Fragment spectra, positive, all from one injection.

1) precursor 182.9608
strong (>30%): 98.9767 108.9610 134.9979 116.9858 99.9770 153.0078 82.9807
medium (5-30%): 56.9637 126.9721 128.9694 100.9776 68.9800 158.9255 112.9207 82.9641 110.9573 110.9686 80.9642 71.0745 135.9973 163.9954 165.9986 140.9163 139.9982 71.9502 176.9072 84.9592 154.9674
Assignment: Likely inorganic or metal-containing ion. A better scan would help confirm this. Eluted at 1.7 min.

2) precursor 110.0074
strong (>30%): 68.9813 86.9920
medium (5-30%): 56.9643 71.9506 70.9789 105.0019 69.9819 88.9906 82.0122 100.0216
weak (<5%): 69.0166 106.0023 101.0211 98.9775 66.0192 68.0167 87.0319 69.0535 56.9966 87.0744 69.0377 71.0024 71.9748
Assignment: Probably not a sample metabolite as such: magnesium adduct ion, MgC3H4NO2+. A better scan would help confirm this. Eluted at 1.8 min.

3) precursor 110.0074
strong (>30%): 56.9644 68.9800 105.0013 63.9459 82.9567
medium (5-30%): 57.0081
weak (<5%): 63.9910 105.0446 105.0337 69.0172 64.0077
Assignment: Likely inorganic or metal-containing ion. Eluted at 1.8 min.

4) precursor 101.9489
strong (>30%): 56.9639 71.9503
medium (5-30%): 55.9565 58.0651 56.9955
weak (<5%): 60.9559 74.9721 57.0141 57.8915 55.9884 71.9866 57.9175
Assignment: Likely inorganic or metal-containing ion. Eluted at 1.8 min.

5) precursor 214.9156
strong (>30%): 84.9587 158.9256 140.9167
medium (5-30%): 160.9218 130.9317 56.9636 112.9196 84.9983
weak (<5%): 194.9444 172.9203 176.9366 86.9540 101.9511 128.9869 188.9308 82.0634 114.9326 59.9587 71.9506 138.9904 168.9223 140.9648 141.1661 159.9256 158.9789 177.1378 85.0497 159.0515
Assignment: Likely inorganic or metal-containing ion. Eluted at 1.8 min.

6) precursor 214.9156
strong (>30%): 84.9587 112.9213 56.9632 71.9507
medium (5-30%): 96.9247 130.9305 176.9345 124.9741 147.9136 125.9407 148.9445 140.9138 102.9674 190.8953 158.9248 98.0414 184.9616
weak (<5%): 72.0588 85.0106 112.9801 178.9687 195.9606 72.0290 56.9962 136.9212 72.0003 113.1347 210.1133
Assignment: Likely inorganic or metal-containing ion. Eluted at 1.8 min.

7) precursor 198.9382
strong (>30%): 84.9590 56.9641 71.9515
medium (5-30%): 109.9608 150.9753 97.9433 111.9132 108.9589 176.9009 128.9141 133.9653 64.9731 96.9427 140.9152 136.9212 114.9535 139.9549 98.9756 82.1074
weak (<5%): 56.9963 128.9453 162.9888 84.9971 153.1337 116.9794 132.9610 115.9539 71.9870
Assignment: Likely inorganic or metal-containing ion. Eluted at 1.9 min.

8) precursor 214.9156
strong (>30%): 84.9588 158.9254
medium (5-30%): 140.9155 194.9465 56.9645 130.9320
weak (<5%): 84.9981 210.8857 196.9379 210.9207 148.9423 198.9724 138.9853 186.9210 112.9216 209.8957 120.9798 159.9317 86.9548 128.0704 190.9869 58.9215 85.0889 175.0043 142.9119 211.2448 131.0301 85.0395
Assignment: Likely inorganic or metal-containing ion. Eluted at 1.9 min.

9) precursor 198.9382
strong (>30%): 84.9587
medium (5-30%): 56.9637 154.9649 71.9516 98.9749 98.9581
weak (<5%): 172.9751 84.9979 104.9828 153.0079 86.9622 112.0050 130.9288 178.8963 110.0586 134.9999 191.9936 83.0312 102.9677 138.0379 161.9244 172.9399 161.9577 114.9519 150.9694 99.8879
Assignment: Likely inorganic or metal-containing ion. A better scan would help confirm this. Eluted at 1.9 min.

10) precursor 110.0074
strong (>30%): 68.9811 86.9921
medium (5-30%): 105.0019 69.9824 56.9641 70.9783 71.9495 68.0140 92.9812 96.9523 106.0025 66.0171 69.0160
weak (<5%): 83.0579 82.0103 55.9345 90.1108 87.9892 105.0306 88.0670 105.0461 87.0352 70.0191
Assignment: Probably not a sample metabolite as such: magnesium adduct ion, MgC3H4NO2+. A better scan would help confirm this. Eluted at 1.9 min.

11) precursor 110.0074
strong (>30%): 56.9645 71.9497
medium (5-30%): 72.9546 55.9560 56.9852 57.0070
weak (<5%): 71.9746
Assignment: Likely inorganic or metal-containing ion. Eluted at 1.9 min.

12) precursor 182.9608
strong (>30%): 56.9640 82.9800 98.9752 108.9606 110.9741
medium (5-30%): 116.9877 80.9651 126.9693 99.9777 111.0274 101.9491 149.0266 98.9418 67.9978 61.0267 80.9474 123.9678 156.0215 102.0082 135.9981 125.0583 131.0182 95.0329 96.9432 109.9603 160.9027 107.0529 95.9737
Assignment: Likely inorganic or metal-containing ion. A better scan would help confirm this. Eluted at 2.0 min.

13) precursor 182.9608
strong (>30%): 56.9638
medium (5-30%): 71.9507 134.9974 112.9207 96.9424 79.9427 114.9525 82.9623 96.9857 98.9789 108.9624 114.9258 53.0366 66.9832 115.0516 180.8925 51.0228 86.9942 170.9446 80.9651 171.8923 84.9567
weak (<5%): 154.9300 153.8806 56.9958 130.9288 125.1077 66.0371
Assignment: Likely inorganic or metal-containing ion. A better scan would help confirm this. Eluted at 2.0 min.

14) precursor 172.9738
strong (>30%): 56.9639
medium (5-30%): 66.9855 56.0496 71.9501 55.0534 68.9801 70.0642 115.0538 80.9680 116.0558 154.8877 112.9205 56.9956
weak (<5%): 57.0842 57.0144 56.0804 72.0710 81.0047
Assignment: Likely inorganic or metal-containing ion. A better scan would help confirm this. Eluted at 2.0 min.

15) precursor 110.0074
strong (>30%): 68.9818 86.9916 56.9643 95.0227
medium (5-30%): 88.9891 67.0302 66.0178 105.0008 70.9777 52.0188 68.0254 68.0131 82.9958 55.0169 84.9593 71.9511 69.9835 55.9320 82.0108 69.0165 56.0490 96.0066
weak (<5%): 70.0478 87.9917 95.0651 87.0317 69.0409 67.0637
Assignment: Probably not a sample metabolite as such: magnesium adduct ion, MgC3H4NO2+. A better scan would help confirm this. Eluted at 2.0 min.

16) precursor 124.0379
strong (>30%): 80.0483 [C5H6N+ (loss of CO2)] 78.0331 [C5H4N+ (loss of CH2O2)] 124.0377 [C6H6NO2+ (precursor)] 56.9647 53.0391 [C4H5+ (loss of C2HNO2)]
medium (5-30%): 96.0438 [C5H6NO+ (loss of CO)] 71.9496 51.0219 [C4H3+ (loss of C2H3NO2)] 69.0321 [C4H5O+ (loss of C2HNO)] 85.0754 54.0335 [C3H4N+ (loss of C3H2O2)] 122.0215 81.0339 [C5H5O+ (loss of HNCO)] 68.9971 [C3HO2+ (loss of C3H5N)] 54.9851 60.9872 55.9323 95.0297 55.0522
weak (<5%): 56.9972 78.0713 80.0872 53.0689 96.0854 78.9733 80.1067 61.0179
Assignment: Tentatively nicotinic acid, O=C(O)c1cccnc1 (C6H5NO2, [M+H]+). Likely class: Pyridines and derivatives. Eluted at 2.1 min.
Chance of each structure for C6H5NO2 [M+H]+: nicotinic acid, O=C(O)c1cccnc1 0.61; 1H-pyrrolo[1,2-c][1,3]oxazol-3-one, O=C1OCc2cccn21 0.05; something else 0.34

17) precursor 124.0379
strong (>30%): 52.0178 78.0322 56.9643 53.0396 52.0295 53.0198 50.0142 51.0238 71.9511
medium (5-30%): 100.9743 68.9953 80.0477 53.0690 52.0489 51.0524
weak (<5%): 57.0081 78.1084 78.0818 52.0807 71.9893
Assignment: Ion formula C6H6NO2+; adduct and structure open. A better scan would help confirm this. Eluted at 2.1 min.

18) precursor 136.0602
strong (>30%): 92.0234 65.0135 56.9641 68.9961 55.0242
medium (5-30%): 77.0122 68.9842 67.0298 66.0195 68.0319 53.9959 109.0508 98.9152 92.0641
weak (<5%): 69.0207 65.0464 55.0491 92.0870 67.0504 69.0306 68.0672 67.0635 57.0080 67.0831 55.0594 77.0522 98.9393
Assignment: Ion formula C5H6N5+; adduct and structure open. Eluted at 2.1 min.

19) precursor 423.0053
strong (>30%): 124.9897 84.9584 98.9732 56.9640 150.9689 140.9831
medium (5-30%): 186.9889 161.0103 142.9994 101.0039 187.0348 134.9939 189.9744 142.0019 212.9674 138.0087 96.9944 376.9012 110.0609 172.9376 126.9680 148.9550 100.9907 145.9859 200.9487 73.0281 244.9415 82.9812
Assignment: Low-mass fragments fit 73.0281 C3H5O2+. Eluted at 2.1 min.

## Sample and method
Organism or sample type: Brachypodium distachyon
Mass spectrometer: 6520 Quadrupole Time-of-Flight LC/MS
Preparation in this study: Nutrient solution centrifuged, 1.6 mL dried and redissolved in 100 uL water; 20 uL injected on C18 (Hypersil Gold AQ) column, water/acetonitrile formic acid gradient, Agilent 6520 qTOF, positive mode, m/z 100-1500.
Material: plant growth solution
Strain: Bd21 and SBW25
Study: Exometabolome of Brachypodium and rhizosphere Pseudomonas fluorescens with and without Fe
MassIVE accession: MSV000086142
